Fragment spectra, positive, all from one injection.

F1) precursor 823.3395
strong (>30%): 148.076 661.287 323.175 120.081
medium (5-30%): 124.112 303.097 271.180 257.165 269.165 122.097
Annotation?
Mass differences fit C6H10O5 to 661.287. Small ions: 124.112 C8H14N+, 122.097 C8H12N+, 120.081 C8H10N+. Energy setting: 27.5.

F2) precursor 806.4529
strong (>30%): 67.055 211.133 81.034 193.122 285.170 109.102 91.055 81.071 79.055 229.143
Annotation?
Ion formula probably C39H68NO16+. Energy setting: 27.5.
Peak formulas, by exact mass: m/z 285.170 C15H25O5+ | m/z 229.143 C12H21O4+ | m/z 211.133 C12H19O3+ | m/z 193.122 C12H17O2+ | m/z 109.102 C8H13+ | m/z 91.055 C7H7+ | m/z 81.071 C6H9+ | m/z 81.034 C5H5O+ | m/z 79.055 C6H7+ | m/z 67.055 C5H7+

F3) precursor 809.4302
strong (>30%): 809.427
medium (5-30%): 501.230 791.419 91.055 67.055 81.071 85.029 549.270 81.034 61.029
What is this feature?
Mass differences fit H2O to 791.419. Energy setting: 27.5.

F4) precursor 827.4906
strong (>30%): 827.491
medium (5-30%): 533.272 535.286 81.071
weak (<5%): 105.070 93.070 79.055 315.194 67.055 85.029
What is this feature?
Small ions: 105.070 C8H9+. Energy setting: 27.5.

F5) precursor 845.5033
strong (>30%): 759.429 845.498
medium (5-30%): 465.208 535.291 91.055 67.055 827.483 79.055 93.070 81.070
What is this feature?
Small ions: 93.070 C7H9+, 91.055 C7H7+, 81.070 C6H9+. Energy setting: 27.5.

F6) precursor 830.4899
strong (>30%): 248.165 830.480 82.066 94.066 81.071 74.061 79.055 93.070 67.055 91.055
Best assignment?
Small ions: 94.066 C6H8N+, 93.070 C7H9+. Energy setting: 27.5.

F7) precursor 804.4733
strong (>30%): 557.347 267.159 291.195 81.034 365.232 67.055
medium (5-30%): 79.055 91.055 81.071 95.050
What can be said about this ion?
Small ions: 95.050 C6H7O+. Energy setting: 27.5.

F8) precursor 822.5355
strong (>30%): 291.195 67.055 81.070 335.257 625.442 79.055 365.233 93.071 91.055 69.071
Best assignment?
Ion formula probably C45H76NO12+. Energy setting: 27.5.
Peak formulas, by exact mass: m/z 365.233 C21H33O5+ | m/z 335.257 C21H35O3+ | m/z 291.195 C18H27O3+ | m/z 93.071 C7H9+ | m/z 91.055 C7H7+ | m/z 81.070 C6H9+ | m/z 79.055 C6H7+ | m/z 69.071 C5H9+ | m/z 67.055 C5H7+

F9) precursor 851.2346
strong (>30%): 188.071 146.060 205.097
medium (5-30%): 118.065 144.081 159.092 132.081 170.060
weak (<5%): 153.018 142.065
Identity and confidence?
Small ions: 159.092 C10H11N2+, 144.081 C10H10N+, 132.081 C9H10N+, 118.065 C8H8N+. Energy setting: 27.5.

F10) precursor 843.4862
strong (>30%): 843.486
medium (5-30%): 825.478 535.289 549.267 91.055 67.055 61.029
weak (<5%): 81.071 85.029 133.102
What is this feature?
Mass differences fit H2O to 825.478. Small ions: 133.102 C10H13+. Energy setting: 27.5.

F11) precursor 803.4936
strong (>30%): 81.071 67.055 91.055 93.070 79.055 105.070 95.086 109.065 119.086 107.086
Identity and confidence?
Small ions: 119.086 C9H11+, 109.065 C7H9O+, 107.086 C8H11+, 105.070 C8H9+, 93.070 C7H9+. Energy setting: 27.5.

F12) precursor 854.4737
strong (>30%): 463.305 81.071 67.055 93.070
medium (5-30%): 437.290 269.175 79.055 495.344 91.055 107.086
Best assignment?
Likely formula C40H68O18 ([M+NH4]+, ion C40H72NO18+). Energy setting: 27.5.
Peak formulas, by exact mass: m/z 463.305 C27H43O6+ | m/z 437.290 C25H41O6+ | m/z 269.175 C15H25O4+ | m/z 107.086 C8H11+ | m/z 93.070 C7H9+ | m/z 91.055 C7H7+ | m/z 81.071 C6H9+ | m/z 79.055 C6H7+ | m/z 67.055 C5H7+

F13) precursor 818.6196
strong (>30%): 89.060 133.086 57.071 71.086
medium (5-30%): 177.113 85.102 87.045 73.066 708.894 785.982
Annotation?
Tentatively CCCCCCCCCCCCCCCOCCOCCOCCOCCOCCOCCOCCOCCOCCOCCOCCOCCOCCO or a related isomer (C41H84O14, [M+NH4]+). Energy setting: 27.5.
Peak formulas, by exact mass: m/z 177.113 C8H17O4+ | m/z 133.086 C6H13O3+ | m/z 89.060 C4H9O2+ | m/z 87.045 C4H7O2+ | m/z 85.102 C6H13+ | m/z 73.066 C4H9O+ | m/z 71.086 C5H11+ | m/z 57.071 C4H9+
Chance of each structure for C41H84O14 [M+NH4]+: CCCCCCCCCCCCCCCOCCOCCOCCOCCOCCOCCOCCOCCOCCOCCOCCOCCOCCO 0.51 | other 0.49

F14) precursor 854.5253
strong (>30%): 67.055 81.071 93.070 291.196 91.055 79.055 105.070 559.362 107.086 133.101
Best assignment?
Small ions: 133.101 C10H13+, 107.086 C8H11+, 105.070 C8H9+, 93.070 C7H9+, 91.055 C7H7+. Energy setting: 27.5.

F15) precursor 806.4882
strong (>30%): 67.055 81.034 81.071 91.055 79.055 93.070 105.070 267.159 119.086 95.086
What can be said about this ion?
Small ions: 119.086 C9H11+, 105.070 C8H9+, 95.086 C7H11+, 93.070 C7H9+. Energy setting: 27.5.

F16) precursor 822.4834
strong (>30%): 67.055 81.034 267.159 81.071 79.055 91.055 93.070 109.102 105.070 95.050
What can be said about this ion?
Small ions: 109.102 C8H13+, 105.070 C8H9+, 95.050 C6H7O+, 93.070 C7H9+, 91.055 C7H7+. Energy setting: 27.5.

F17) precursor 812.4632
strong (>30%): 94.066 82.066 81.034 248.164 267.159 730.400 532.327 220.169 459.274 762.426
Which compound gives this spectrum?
Small ions: 94.066 C6H8N+. Energy setting: 27.5.

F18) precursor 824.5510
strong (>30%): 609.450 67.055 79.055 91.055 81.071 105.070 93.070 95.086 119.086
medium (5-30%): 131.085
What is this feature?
Ion formula probably C45H78NO12+. Energy setting: 27.5.
Peak formulas, by exact mass: m/z 131.085 C10H11+ | m/z 119.086 C9H11+ | m/z 105.070 C8H9+ | m/z 95.086 C7H11+ | m/z 93.070 C7H9+ | m/z 91.055 C7H7+ | m/z 81.071 C6H9+ | m/z 79.055 C6H7+ | m/z 67.055 C5H7+

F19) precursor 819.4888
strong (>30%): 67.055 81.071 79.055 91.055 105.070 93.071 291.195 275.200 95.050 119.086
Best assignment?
Small ions: 119.086 C9H11+, 105.070 C8H9+, 95.050 C6H7O+. Energy setting: 27.5.

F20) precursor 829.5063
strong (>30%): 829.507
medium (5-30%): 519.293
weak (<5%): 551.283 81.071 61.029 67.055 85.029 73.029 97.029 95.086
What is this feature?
Small ions: 97.029 C5H5O2+. Energy setting: 27.5.

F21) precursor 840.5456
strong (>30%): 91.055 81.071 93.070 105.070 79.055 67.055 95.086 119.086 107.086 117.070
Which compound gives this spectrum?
Small ions: 119.086 C9H11+, 117.070 C9H9+, 107.086 C8H11+, 105.070 C8H9+, 95.086 C7H11+, 93.070 C7H9+, 91.055 C7H7+. Energy setting: 27.5.

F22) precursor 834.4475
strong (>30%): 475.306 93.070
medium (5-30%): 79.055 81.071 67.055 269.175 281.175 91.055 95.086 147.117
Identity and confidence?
Likely formula C40H64O17 ([M+NH4]+, ion C40H68NO17+). Energy setting: 27.5.
Peak formulas, by exact mass: m/z 475.306 C28H43O6+ | m/z 281.175 C16H25O4+ | m/z 269.175 C15H25O4+ | m/z 147.117 C11H15+ | m/z 95.086 C7H11+ | m/z 93.070 C7H9+ | m/z 91.055 C7H7+ | m/z 81.071 C6H9+ | m/z 79.055 C6H7+ | m/z 67.055 C5H7+

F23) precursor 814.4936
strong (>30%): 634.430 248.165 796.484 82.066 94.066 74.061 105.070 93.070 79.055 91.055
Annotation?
Ion formula probably C42H72NO14+. Energy setting: 27.5.
Peak formulas, by exact mass: m/z 796.484 C42H70NO13+ (H2O lost) | m/z 634.430 C36H60NO8+ | m/z 248.165 C15H22NO2+ | m/z 105.070 C8H9+ | m/z 94.066 C6H8N+ | m/z 93.070 C7H9+ | m/z 91.055 C7H7+ | m/z 82.066 C5H8N+ | m/z 79.055 C6H7+ | m/z 74.061 C3H8NO+

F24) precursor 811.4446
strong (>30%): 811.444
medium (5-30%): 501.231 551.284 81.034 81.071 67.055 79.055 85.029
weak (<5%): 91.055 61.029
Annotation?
Ion formula probably C40H68NaO15+. Energy setting: 27.5.
Peak formulas, by exact mass: m/z 811.444 C40H68NaO15+ precursor | m/z 501.231 C22H38NaO11+ | m/z 91.055 C7H7+ | m/z 85.029 C4H5O2+ | m/z 81.071 C6H9+ | m/z 81.034 C5H5O+ | m/z 79.055 C6H7+ | m/z 67.055 C5H7+ | m/z 61.029 C2H5O2+

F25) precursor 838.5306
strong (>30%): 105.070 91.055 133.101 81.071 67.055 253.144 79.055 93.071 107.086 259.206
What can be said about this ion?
Ion formula probably C45H76NO13+. Energy setting: 27.5.
Peak formulas, by exact mass: m/z 259.206 C18H27O+ | m/z 253.144 C14H21O4+ | m/z 133.101 C10H13+ | m/z 107.086 C8H11+ | m/z 105.070 C8H9+ | m/z 93.071 C7H9+ | m/z 91.055 C7H7+ | m/z 81.071 C6H9+ | m/z 79.055 C6H7+ | m/z 67.055 C5H7+

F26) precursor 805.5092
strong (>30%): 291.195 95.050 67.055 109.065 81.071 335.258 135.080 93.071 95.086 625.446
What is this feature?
Ion formula probably C45H73O12+. Energy setting: 27.5.
Peak formulas, by exact mass: m/z 625.446 C39H61O6+ | m/z 335.258 C21H35O3+ | m/z 291.195 C18H27O3+ | m/z 135.080 C9H11O+ | m/z 109.065 C7H9O+ | m/z 95.086 C7H11+ | m/z 95.050 C6H7O+ | m/z 93.071 C7H9+ | m/z 81.071 C6H9+ | m/z 67.055 C5H7+

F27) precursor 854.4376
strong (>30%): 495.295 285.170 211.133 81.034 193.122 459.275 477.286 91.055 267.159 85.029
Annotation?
Ion formula probably C39H68NO19+. Energy setting: 27.5.
Peak formulas, by exact mass: m/z 495.295 C27H43O8+ | m/z 477.286 C27H41O7+ | m/z 459.275 C27H39O6+ | m/z 285.170 C15H25O5+ | m/z 267.159 C15H23O4+ | m/z 211.133 C12H19O3+ | m/z 193.122 C12H17O2+ | m/z 91.055 C7H7+ | m/z 85.029 C4H5O2+ | m/z 81.034 C5H5O+

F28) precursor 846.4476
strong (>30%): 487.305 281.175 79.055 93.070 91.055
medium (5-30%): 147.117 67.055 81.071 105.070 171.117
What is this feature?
Likely formula C41H64O17 ([M+NH4]+, ion C41H68NO17+). Energy setting: 27.5.
Peak formulas, by exact mass: m/z 487.305 C29H43O6+ | m/z 281.175 C16H25O4+ | m/z 171.117 C13H15+ | m/z 147.117 C11H15+ | m/z 105.070 C8H9+ | m/z 93.070 C7H9+ | m/z 91.055 C7H7+ | m/z 81.071 C6H9+ | m/z 79.055 C6H7+ | m/z 67.055 C5H7+

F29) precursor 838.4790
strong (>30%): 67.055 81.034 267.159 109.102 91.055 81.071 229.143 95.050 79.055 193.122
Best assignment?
Small ions: 109.102 C8H13+, 91.055 C7H7+. Energy setting: 27.5.

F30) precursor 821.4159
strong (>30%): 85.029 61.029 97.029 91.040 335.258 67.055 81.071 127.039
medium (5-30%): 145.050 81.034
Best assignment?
Ion formula probably C39H65O18+. Energy setting: 27.5.
Peak formulas, by exact mass: m/z 335.258 C21H35O3+ | m/z 145.050 C6H9O4+ | m/z 127.039 C6H7O3+ | m/z 97.029 C5H5O2+ | m/z 91.040 C3H7O3+ | m/z 85.029 C4H5O2+ | m/z 81.071 C6H9+ | m/z 81.034 C5H5O+ | m/z 67.055 C5H7+ | m/z 61.029 C2H5O2+

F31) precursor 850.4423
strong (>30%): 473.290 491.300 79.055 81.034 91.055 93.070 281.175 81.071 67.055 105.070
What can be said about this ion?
Likely formula C40H64O18 ([M+NH4]+, ion C40H68NO18+). Energy setting: 27.5.
Peak formulas, by exact mass: m/z 491.300 C28H43O7+ | m/z 473.290 C28H41O6+ | m/z 281.175 C16H25O4+ | m/z 105.070 C8H9+ | m/z 93.070 C7H9+ | m/z 91.055 C7H7+ | m/z 81.071 C6H9+ | m/z 81.034 C5H5O+ | m/z 79.055 C6H7+ | m/z 67.055 C5H7+

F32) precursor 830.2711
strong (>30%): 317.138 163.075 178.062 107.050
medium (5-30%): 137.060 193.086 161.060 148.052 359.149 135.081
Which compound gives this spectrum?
Ion formula probably C36H48NO21+. Energy setting: 27.5.
Peak formulas, by exact mass: m/z 359.149 C20H23O6+ | m/z 317.138 C18H21O5+ | m/z 193.086 C11H13O3+ | m/z 178.062 C10H10O3+• | m/z 163.075 C10H11O2+ | m/z 161.060 C10H9O2+ | m/z 148.052 C9H8O2+• | m/z 137.060 C8H9O2+ | m/z 135.081 C9H11O+ | m/z 107.050 C7H7O+

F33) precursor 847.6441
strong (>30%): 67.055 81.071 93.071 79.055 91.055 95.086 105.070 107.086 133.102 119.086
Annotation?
Small ions: 133.102 C10H13+, 119.086 C9H11+, 107.086 C8H11+, 105.070 C8H9+, 95.086 C7H11+. Energy setting: 27.5.

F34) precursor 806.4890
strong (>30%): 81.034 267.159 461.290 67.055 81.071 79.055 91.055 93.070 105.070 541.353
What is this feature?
Small ions: 105.070 C8H9+, 93.070 C7H9+, 91.055 C7H7+. Energy setting: 27.5.

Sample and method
Species named by the depositors: Indigofera bungeana
Instrument: Q Exactive
Dataset: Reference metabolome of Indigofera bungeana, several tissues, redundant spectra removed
